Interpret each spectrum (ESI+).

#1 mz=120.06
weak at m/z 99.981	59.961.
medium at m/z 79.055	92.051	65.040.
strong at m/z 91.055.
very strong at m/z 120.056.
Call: No annotation. Retention time: 39.3 min.

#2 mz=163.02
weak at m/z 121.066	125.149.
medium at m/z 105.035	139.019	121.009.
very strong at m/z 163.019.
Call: Unknown. Retention time: 38.5 min.

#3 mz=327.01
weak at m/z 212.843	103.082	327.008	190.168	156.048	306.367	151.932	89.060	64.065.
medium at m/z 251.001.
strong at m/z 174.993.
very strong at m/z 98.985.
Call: No confident match or formula. Retention time: 36.3 min.

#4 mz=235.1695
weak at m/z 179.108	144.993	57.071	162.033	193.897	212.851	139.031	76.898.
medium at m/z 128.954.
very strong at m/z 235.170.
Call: Low-mass fragments fit 57.071 C4H9+. Retention time: 36.0 min.

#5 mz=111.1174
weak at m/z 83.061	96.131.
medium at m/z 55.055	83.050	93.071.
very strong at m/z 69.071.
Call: No annotation. Retention time: 39.1 min.

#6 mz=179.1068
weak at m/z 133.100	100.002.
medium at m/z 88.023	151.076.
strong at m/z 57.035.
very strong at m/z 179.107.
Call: Low-mass fragments fit 151.076 C9H11O2+. Retention time: 40.8 min.

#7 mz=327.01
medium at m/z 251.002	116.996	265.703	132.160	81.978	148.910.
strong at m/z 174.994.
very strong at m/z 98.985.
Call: No confident match or formula. Retention time: 39.1 min.

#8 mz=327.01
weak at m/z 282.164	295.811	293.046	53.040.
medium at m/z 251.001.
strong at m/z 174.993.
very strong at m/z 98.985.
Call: Not annotated. Retention time: 41.7 min.

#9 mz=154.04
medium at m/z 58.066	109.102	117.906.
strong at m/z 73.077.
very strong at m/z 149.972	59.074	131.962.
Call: Low-mass fragments fit 73.077 C3H9N2+. Retention time: 37.3 min.

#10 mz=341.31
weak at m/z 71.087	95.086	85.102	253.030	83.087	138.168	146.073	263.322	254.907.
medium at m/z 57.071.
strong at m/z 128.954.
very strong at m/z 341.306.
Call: Low-mass fragments fit 95.086 C7H11+, 85.102 C6H13+, 83.087 C6H11+. Retention time: 40.8 min.

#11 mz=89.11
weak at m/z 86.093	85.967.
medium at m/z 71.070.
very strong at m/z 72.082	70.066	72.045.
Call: Low-mass fragments fit 72.082 C4H10N+. Retention time: 38.3 min.

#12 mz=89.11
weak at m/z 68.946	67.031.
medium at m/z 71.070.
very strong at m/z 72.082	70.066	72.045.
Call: Low-mass fragments fit 72.082 C4H10N+. Retention time: 35.8 min.

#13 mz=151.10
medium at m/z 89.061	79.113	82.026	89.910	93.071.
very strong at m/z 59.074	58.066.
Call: Low-mass fragments fit 93.071 C7H9+. Retention time: 41.2 min.

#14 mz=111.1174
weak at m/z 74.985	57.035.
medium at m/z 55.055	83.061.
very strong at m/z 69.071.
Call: Low-mass fragments fit 69.071 C5H9+. Retention time: 35.6 min.

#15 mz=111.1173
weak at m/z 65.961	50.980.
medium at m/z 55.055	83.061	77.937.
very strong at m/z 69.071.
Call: Low-mass fragments fit 69.071 C5H9+. Retention time: 37.0 min.

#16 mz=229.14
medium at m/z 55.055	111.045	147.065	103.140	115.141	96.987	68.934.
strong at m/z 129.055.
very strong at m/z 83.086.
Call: No confident match or formula. Retention time: 38.4 min.

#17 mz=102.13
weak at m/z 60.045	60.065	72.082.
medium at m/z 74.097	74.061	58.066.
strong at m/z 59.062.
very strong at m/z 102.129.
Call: Low-mass fragments fit 74.097 C4H12N+. Retention time: 41.2 min.

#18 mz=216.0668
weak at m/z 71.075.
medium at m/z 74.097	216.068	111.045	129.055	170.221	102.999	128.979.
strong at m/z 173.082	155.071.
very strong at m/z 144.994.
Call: No confident match or formula. Retention time: 40.4 min.

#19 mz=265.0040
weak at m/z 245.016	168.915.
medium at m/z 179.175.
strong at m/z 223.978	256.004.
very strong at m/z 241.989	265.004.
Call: Reads as iron adduct ion (FeC10H11NO4+). Confidence 0.57. Retention time: 40.5 min.

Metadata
Organism: Cellulomonas_sp
Instrument: Q Exactive
Preparation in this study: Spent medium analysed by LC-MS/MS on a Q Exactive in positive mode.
Run details: method: Q Exactive, positive mode, LC-MS/MS; material: spent medium; strain: URHD0024; treatment: bacterial isolate incubation in plant exudates
Project: Avena isolates exudates uptake
